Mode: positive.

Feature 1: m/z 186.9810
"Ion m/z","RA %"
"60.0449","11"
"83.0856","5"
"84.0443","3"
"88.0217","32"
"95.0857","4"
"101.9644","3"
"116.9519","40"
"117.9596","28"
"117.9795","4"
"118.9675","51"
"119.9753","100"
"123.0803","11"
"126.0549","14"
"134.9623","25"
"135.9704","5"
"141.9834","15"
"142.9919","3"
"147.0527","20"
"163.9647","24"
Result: Reads as inorganic or metal-containing ion. Estimated probability 0.80. Elutes at 4.8 min.

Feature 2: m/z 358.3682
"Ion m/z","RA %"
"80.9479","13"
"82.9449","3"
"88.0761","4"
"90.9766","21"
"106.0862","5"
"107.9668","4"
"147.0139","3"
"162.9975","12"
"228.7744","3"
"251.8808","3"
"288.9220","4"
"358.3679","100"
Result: Tentative composition C22H48NO2+. This scan alone may not settle the call. Elutes at 4.8 min.

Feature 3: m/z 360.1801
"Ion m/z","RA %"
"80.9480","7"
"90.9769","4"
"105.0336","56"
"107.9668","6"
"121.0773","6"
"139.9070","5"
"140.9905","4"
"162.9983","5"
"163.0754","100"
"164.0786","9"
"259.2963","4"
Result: Tentative composition C20H26NO5+. This scan alone may not settle the call. Estimated probability 0.81. Elutes at 4.8 min.

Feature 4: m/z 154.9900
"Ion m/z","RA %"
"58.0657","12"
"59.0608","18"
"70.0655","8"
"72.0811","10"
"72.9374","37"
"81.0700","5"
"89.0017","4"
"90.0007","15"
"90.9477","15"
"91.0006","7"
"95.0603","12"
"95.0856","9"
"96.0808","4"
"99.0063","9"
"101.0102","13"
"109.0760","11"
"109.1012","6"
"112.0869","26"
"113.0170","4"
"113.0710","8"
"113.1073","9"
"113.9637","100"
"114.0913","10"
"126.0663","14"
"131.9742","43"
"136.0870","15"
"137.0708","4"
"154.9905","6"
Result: Likely iron adduct ion: FeC4H7N2O+. Estimated probability 0.94. Elutes at 4.9 min.

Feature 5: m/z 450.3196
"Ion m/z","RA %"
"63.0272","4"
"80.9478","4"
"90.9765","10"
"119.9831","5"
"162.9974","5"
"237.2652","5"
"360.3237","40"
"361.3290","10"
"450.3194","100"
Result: C24H45NNaO5+; most likely C24H45NO5 as [M+Na]+. No structure assigned. This scan alone may not settle the call. Estimated probability 0.71. Elutes at 4.8 min.

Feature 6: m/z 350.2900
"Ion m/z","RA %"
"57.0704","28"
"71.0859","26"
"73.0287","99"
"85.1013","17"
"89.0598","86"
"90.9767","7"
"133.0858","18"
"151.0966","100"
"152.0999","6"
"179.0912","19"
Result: Assigned ions: 179.0912 C7H15O5+, 151.0966 C6H15O4+, 85.1013 C6H13+, 73.0287 C3H5O2+, 71.0859 C5H11+, 57.0704 C4H9+. C18H40NO5+; most likely C18H36O5 as [M+NH4]+. No structure assigned. Class: Carboxylic acids and derivatives. Estimated probability 0.86. Elutes at 4.9 min.
Structure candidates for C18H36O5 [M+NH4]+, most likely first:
CCCCCCCCCCCOCCOCCOCCOC=O (in silico): 0.19
none of these: 0.81

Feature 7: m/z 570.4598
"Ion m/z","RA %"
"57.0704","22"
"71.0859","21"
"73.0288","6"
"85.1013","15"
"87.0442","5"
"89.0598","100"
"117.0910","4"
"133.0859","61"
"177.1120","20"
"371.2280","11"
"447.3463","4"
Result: Main product ions: 133.0859 C6H13O3+, 89.0598 C4H9O2+, 57.0704 C4H9+. [M+NH4]+ of C29H60O9; a weak lead is CCCCCCCCCCCCCOCCOCCOCCOCCOCCOCCOCCOCCO or something close to it. Class: Organooxygen compounds. Estimated probability 0.54. Elutes at 4.8 min.
Structure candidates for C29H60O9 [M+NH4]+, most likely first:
CCCCCCCCCCCCCOCCOCCOCCOCCOCCOCCOCCOCCO: 0.54
CC(C)CCCCCCCCCCOCCOCCOCCOCCOCCOCCOCCOCCO: 0.05
CCCCCCCCCCCC(C)OCCOCCOCCOCCOCCOCCOCCOCCO: 0.04
none of these: 0.37

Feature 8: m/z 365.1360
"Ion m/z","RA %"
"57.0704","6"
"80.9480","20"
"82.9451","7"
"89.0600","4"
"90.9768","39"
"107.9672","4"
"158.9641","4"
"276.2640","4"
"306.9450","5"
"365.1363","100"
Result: Tentative composition C20H22NaO5+. Another ion of the same compound would help confirm this. Elutes at 4.7 min.

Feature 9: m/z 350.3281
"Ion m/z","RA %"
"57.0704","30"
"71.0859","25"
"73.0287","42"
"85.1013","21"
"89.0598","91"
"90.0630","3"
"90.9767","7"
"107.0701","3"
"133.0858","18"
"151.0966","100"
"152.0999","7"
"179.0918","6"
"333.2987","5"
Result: Fragment formulas: 151.0966 C6H15O4+, 73.0287 C3H5O2+, 71.0859 C5H11+, 57.0704 C4H9+. [M+NH4]+ of C19H40O4; a weak lead is 2-[2-(2-tridecoxyethoxy)ethoxy]ethanol, CCCCCCCCCCCCCOCCOCCOCCO or something close to it. Class: Organooxygen compounds. Estimated probability 0.64. Elutes at 4.9 min.
Structure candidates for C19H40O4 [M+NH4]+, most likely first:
2-[2-(2-tridecoxyethoxy)ethoxy]ethanol, CCCCCCCCCCCCCOCCOCCOCCO: 0.64
2-[2-[2-(11-methyldodecoxy)ethoxy]ethoxy]ethanol, CC(C)CCCCCCCCCCOCCOCCOCCO: 0.03
none of these: 0.33

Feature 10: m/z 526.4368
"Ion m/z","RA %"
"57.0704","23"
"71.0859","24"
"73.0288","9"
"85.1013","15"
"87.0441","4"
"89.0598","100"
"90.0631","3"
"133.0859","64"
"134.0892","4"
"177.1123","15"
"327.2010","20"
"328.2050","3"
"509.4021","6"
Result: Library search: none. No formula scored well. By mass alone: 89.0598 C4H9O2+, 71.0859 C5H11+, 57.0704 C4H9+. Possible markers: 89.0598 (polyethylene glycol unit). Elutes at 4.8 min.

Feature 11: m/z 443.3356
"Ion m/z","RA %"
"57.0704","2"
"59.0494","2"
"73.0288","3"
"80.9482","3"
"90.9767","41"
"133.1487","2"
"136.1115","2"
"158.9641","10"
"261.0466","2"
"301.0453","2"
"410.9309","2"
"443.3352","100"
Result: Tentative composition C23H48NaO6+. Another ion of the same compound would help confirm this. Elutes at 4.9 min.

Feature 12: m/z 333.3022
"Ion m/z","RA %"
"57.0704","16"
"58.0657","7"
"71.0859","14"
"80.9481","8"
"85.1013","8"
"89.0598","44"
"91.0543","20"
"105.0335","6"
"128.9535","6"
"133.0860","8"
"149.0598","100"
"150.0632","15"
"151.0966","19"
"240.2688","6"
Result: Fragment formulas: 151.0966 C6H15O4+, 91.0543 C7H7+, 85.1013 C6H13+, 71.0859 C5H11+, 57.0704 C4H9+. C19H41O4+; most likely C19H40O4 as [M+H]+. No structure assigned. Elutes at 4.9 min.

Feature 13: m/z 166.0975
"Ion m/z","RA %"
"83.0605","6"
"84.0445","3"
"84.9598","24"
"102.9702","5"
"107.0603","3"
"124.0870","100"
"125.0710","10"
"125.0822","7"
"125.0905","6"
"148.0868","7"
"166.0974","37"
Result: Main product ions: 148.0868 C8H10N3+, 125.0710 C6H9N2O+, 124.0870 C6H10N3+. C8H12N3O+; most likely C8H11N3O as [M+H]+. No structure assigned. Estimated probability 0.87. Elutes at 4.7 min.
Structure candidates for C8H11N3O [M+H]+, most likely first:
N-(2,4-diaminophenyl)acetamide, CC(=O)Nc1ccc(N)cc1N: 0.08
CC(=O)Nc1cnc(C)nc1C (in silico): 0.05
N-(2,5-dimethylpyrimidin-4-yl)acetamide, CC(=O)Nc1nc(C)ncc1C (in silico): 0.03
none of these: 0.84

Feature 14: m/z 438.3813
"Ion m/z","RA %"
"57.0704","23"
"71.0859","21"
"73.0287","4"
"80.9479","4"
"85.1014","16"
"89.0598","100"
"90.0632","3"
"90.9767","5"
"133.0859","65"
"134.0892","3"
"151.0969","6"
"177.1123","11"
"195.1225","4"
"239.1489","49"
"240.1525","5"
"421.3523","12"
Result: Peaks explained: 239.1489 C10H23O6+, 57.0704 C4H9+. C23H52NO6+; most likely C23H48O6 as [M+NH4]+. No structure assigned. Class: Organooxygen compounds. Estimated probability 0.89. Elutes at 4.8 min.
Structure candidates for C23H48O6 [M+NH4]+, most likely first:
2-[2-[2-[2-(2-tridecoxyethoxy)ethoxy]ethoxy]ethoxy]ethanol, CCCCCCCCCCCCCOCCOCCOCCOCCOCCO: 0.13
CCCCCCCCCCCC(C)OCCOCCOCCOCCOCCO (in silico): 0.08
CCCCCCCC(CCCCC)OCCOCCOCCOCCOCCO: 0.03
none of these: 0.76

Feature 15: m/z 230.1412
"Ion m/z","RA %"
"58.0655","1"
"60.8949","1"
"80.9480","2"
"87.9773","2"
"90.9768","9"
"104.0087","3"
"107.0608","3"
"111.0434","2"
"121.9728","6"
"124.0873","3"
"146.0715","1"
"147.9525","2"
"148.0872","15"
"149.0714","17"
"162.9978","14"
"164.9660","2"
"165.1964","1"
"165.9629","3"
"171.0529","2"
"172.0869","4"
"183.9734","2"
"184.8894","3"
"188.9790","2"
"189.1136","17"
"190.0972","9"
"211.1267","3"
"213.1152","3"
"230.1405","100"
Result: Tentative composition C12H16N5+. This scan alone may not settle the call. Elutes at 4.9 min.

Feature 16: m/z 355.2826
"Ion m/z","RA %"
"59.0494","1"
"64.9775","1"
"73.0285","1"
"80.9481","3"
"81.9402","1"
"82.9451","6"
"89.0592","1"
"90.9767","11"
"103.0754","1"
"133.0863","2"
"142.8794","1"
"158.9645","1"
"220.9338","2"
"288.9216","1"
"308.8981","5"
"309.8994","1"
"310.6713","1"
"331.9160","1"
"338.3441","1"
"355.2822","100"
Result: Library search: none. No formula scored well. By mass alone: 133.0863 C6H13O3+, 103.0754 C5H11O2+, 89.0592 C4H9O2+. Possible markers: 133.0863 (polyethylene glycol unit). Elutes at 4.8 min.

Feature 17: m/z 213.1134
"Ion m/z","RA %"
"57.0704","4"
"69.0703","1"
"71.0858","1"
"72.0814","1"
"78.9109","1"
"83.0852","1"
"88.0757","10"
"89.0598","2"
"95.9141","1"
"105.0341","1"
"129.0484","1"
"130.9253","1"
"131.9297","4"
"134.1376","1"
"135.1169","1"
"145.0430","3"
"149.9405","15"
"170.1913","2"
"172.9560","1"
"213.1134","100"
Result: Reads as inorganic or metal-containing ion. This scan alone may not settle the call. Estimated probability 0.78. Elutes at 4.9 min.

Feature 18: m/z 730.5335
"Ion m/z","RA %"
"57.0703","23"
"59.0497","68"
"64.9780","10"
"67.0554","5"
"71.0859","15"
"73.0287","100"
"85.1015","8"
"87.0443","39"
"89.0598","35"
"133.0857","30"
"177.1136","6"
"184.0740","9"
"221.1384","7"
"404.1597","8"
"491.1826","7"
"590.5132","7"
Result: [M+NH4]+ of C36H72O13; a weak lead is CCCCCCCCCCCCCC(=O)OCCOCCOCCOCCOCCOCCOCCOCCOCCOCCOCCO or something close to it. This scan alone may not settle the call. Estimated probability 0.57. Elutes at 4.9 min.
Structure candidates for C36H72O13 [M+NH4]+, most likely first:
CCCCCCCCCCCCCC(=O)OCCOCCOCCOCCOCCOCCOCCOCCOCCOCCOCCO: 0.57
none of these: 0.43

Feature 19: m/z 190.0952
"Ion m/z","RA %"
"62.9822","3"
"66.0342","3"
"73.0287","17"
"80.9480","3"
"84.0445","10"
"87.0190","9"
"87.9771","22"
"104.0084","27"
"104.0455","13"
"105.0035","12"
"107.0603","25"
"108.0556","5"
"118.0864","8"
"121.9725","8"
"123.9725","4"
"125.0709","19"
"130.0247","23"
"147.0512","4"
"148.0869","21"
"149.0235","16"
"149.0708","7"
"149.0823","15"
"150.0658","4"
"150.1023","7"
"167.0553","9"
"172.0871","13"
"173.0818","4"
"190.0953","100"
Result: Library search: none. No formula scored well. By mass alone: 148.0869 C8H10N3+, 107.0603 C6H7N2+, 84.0445 C4H6NO+. Possible markers: 84.0445 (glutamate or glutamine fragment). Elutes at 4.9 min.

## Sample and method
Species: Homo sapiens
Mass spectrometer: Q Exactive
Run details: extract: ethanol-water (9:1); run type: standard; method: C18 reverse phase, positive ESI, Q Exactive
Keywords: SEED, untargeted metabolomics, fecal
MassIVE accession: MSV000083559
